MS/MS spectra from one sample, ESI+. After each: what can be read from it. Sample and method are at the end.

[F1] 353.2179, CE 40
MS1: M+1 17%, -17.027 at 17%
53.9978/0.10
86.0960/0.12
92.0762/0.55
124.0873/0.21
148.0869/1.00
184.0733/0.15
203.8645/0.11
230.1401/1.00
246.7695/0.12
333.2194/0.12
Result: No confident formula. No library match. tR 1001 s.

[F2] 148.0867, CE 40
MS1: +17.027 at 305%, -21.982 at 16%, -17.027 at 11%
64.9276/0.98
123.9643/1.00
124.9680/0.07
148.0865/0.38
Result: Composition C8H10N3+; not identified further. Another ion of the same compound would help confirm this. Much of the strong signal is not assigned to this ion. tR 1002 s.

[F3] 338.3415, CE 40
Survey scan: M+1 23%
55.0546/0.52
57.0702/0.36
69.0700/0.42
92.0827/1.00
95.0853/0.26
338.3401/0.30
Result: Fragment formulas: 95.0853 C7H11+, 69.0700 C5H9+, 57.0702 C4H9+, 55.0546 C4H7+. Tentative composition C22H44NO+. (p = 0.52). tR 1002 s.

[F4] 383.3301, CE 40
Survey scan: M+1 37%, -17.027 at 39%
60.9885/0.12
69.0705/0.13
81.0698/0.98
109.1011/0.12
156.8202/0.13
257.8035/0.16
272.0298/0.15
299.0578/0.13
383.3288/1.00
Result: Fragment formulas: 109.1011 C8H13+, 81.0698 C6H9+, 69.0705 C5H9+. Tentative composition C27H43O+. Class: Steroids and steroid derivatives. (p = 0.78). tR 1003 s.
Possible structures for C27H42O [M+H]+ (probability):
  3,5-cholestadien-7-one, CC(C)CCCC(C)C1CCC2C3C(=O)C=C4C=CCCC4(C)C3CCC12C 0.24
  CC(C=O)CCCC(C)C1CCC2C3C=CC4=CCCCC4(C)C3CCC12C 0.11
  CC(C)CCCC(C)C1CCC2C3C(C=O)=C4C=CCCC4(C)C3CCC12C 0.09
  CC(C)CCCC(C)C1CCC2C3CC(=O)C4=CC=CCC4(C)C3CCC12C 0.07
  something else 0.49

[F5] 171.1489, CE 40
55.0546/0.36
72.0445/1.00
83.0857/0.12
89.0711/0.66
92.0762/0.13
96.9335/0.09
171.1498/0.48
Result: C9H19N2O+; most likely C9H18N2O as [M+H]+. No structure assigned. (p = 0.88). tR 1003 s.
Possible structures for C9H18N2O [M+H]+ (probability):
  3-Cyclohexyl-1,1-dimethylurea, CN(C)C(=O)NC1CCCCC1 0.27
  something else 0.73

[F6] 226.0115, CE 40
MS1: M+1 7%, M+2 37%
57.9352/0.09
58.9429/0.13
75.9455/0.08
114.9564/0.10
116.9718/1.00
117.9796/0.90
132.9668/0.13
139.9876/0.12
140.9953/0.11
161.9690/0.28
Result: Likely inorganic or metal-containing ion. (p = 0.80). tR 1005 s.

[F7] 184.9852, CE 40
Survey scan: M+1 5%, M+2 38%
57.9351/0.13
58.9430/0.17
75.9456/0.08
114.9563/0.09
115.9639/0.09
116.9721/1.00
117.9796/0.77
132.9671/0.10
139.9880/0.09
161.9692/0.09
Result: Likely inorganic or metal-containing ion. (p = 0.80). tR 1007 s.

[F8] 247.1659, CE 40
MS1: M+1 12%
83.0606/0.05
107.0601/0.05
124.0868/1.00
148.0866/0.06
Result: Tentative composition C12H19N6+. (p = 0.74). tR 1008 s.

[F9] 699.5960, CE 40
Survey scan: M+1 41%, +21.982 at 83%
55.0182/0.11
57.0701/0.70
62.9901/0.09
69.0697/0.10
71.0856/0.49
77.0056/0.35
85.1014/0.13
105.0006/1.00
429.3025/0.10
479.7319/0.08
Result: C42H83O5S+; most likely C42H82O5S as [M+H]+. No structure assigned. Class: Carboxylic acids and derivatives. (p = 0.83). tR 1008 s.
Possible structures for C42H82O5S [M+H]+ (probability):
  octadecyl 3-(3-octadecoxy-3-oxopropyl)sulfinylpropanoate, CCCCCCCCCCCCCCCCCCOC(=O)CCS(=O)CCC(=O)OCCCCCCCCCCCCCCCCCC 0.30
  CC(C)CCCCCCCCCCCCCCCOC(=O)CC[S+]([O-])CCC(=O)OCCCCCCCCCCCCCCCC(C)C (in silico) 0.03
  something else 0.67

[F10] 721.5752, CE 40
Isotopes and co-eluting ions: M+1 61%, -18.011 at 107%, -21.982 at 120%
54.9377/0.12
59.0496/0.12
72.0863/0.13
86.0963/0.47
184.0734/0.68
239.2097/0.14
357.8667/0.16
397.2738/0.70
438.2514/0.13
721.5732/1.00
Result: No confident formula. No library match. tR 1008 s.

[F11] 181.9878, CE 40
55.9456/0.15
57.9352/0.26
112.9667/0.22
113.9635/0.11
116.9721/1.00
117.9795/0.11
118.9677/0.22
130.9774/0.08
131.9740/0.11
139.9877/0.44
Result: Likely inorganic or metal-containing ion. (p = 0.80). tR 1009 s.

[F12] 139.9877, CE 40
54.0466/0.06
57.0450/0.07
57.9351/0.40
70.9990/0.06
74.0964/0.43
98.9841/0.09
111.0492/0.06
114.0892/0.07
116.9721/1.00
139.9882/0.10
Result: Likely inorganic or metal-containing ion. This scan alone may not settle the call. (p = 0.78). tR 1011 s.

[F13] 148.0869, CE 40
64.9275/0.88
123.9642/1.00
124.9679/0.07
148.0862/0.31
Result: Composition C8H10N3+; not identified further. This scan alone may not settle the call. Much of the strong signal is not assigned to this ion. The spectrum may be mixed. tR 1013 s.

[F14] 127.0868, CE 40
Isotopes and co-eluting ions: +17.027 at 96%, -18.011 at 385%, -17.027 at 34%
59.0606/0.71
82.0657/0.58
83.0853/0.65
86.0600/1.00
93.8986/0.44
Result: Neutral losses: CH3NO to 82.0657. Composition C6H11N2O+; not identified further. This scan alone may not settle the call. (p = 0.97). tR 1013 s.

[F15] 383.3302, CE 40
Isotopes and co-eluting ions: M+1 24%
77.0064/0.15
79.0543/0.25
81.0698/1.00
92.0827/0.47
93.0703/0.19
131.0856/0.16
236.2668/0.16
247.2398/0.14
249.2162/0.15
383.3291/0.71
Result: Main product ions: 131.0856 C10H11+, 93.0703 C7H9+, 81.0698 C6H9+, 79.0543 C6H7+. Tentative composition C27H43O+. (p = 0.65). tR 1013 s.

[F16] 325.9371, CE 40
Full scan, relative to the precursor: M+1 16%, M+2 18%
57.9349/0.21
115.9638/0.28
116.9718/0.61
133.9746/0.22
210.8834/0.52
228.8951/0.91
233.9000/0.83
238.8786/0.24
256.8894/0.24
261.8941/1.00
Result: Likely inorganic or metal-containing ion. (p = 0.80). tR 1016 s.

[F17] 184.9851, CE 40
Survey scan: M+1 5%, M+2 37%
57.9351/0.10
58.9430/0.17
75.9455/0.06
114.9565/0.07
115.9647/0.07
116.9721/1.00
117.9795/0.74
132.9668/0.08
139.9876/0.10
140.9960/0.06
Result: Likely inorganic or metal-containing ion. (p = 0.80). tR 1017 s.

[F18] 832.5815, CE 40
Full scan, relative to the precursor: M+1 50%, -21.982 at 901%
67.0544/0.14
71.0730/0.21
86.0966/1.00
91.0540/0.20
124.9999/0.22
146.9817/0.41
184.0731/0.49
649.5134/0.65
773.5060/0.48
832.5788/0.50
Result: Main product ions: 146.9817 C2H5NaO4P+, 86.0966 C5H12N+. Tentative composition C46H84NNaO8P+. Class: Glycerophospholipids. (p = 0.57). tR 1018 s.

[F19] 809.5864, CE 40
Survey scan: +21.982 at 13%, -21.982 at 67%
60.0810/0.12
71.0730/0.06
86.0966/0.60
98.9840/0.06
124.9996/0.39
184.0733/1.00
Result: Tentative composition C44H84NNaO8P+. The selected precursor is its M+1 isotope peak. (p = 0.58). tR 1019 s.

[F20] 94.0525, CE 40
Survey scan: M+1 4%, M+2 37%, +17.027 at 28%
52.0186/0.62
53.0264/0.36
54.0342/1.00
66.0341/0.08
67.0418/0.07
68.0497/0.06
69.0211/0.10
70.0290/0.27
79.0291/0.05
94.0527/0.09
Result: No confident formula. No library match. tR 1024 s.

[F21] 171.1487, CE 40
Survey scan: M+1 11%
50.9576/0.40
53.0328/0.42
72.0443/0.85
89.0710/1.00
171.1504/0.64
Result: C9H19N2O+; most likely C9H18N2O as [M+H]+. No structure assigned. Class: Organic carbonic acids and derivatives. (p = 0.82). tR 1028 s.
Possible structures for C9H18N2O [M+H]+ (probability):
  3-Cyclohexyl-1,1-dimethylurea, CN(C)C(=O)NC1CCCCC1 0.37
  something else 0.63

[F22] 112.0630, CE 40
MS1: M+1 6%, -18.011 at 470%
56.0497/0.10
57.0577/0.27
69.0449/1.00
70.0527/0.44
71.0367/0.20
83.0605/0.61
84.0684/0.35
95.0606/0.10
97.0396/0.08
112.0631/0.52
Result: Neutral losses: CO to 84.0684, C2H2O to 70.0527. No confident formula. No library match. tR 1034 s.

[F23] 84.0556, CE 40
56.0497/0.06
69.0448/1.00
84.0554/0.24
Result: C3H6N3+; most likely C3H5N3 as [M+H]+. No structure assigned. The spectrum may be mixed. tR 1035 s.

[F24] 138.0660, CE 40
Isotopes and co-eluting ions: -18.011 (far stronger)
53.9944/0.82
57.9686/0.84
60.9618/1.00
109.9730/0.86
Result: Composition C6H8N3O+; not identified further. This scan alone may not settle the call. Much of the strong signal is not assigned to this ion. tR 1035 s.

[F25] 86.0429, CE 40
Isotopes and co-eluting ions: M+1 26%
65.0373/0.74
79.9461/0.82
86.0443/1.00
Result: Tentative composition C3H5N2O+. The selected precursor is its M+1 isotope peak. tR 1035 s.

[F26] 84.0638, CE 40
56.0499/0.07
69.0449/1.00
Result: C4H7N2+; most likely C4H6N2 as [M+H]+. No structure assigned. The selected precursor is its M+1 isotope peak. (p = 0.85) The spectrum may be mixed. tR 1036 s.

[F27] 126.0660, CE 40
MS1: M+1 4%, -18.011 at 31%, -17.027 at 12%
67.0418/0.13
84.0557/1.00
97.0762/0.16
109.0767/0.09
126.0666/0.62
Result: Neutral losses: C2H2O to 84.0557. C5H8N3O+; most likely C5H7N3O as [M+H]+. No structure assigned. (p = 0.86). tR 1036 s.

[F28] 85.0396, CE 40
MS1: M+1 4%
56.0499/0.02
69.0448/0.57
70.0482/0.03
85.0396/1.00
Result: Tentative composition C3H5N2O+. tR 1036 s.

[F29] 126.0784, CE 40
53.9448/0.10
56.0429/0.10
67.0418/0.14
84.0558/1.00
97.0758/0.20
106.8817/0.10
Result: No confident formula. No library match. The spectrum may be mixed. tR 1037 s.

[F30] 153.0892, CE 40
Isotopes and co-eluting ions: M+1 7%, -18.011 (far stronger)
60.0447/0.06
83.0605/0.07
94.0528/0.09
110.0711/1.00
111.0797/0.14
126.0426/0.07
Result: Neutral losses: C2H2O to 111.0797. No confident formula. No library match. tR 1037 s.

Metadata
Source: Canis lupus familiaris
MS platform: Thermo Q Exactive Orbitrap
Material: serum
Sample: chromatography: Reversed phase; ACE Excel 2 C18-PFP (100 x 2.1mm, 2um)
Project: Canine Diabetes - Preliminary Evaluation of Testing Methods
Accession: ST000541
